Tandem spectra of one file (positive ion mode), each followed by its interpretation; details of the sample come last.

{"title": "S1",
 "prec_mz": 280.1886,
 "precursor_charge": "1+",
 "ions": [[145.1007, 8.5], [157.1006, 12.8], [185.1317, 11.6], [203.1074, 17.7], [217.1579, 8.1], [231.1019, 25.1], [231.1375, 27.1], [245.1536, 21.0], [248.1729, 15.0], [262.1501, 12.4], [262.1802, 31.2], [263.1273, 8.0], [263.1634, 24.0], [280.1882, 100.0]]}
Composition C14H27NNaO3+; not identified further. Another ion of the same compound would help confirm this. Eluted at 9.0 min.

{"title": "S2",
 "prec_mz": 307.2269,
 "ions": [[81.0701, 40.2, "C6H9+"], [93.0700, 38.6, "C7H9+"], [95.0856, 100.0, "C7H11+"], [107.0857, 31.6, "C8H11+"], [109.0651, 28.9, "C7H9O+"], [109.1013, 28.9, "C8H13+"], [139.0753, 29.8, "C8H11O2+"], [195.1384, 40.2, "C12H19O2+"], [207.1380, 40.8, "C13H19O2+"], [229.1223, 29.3], [247.1330, 37.9], [289.1797, 52.3], [289.2161, 39.1, "C19H29O2+ (loss of H2O)"], [307.2271, 82.9, "C19H31O3+ (precursor)"]]}
Ion C19H31O3+, likely [M+H]+ of C19H30O3; structure open. Eluted at 9.1 min.
Candidates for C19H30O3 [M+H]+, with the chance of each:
  Oxandrolone, CC12COC(=O)CC1CCC1C2CCC2(C)C1CCC2(C)O: 0.16
  beta-AET, CC12CCC(O)CC1=CC(O)C1C2CCC2(C)C(O)CCC12: 0.04
  none of these: 0.80

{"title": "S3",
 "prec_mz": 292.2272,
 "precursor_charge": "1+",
 "ions": [[85.0650, 40.6, "C5H9O+"], [95.0856, 19.2, "C7H11+"], [143.0857, 61.8, "C11H11+"], [157.1014, 19.7, "C12H13+"], [171.1170, 10.5], [173.1326, 9.1, "C13H17+"], [183.1170, 42.8], [197.1327, 10.8, "C15H17+ (loss of C3H13NO2)"], [199.1483, 65.6, "C15H19+ (loss of C3H11NO2)"], [201.1275, 100.0], [239.1797, 18.6, "C18H23+ (loss of 2 H2O + NH3)"], [257.1902, 55.5, "C18H25O+ (loss of H2O + NH3)"], [275.2008, 9.3, "C18H27O2+ (loss of NH3)"], [292.2278, 7.7, "C18H30NO2+ (precursor)"]]}
Ion C18H30NO2+, likely [M+NH4]+ of C18H26O2; structure open. Eluted at 9.2 min.

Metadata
Source given for the study: Ocean Environmental Samples
Instrument: Q Exactive
Method: Q Exactive
Title: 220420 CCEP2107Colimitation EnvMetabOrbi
Keywords: Ocean
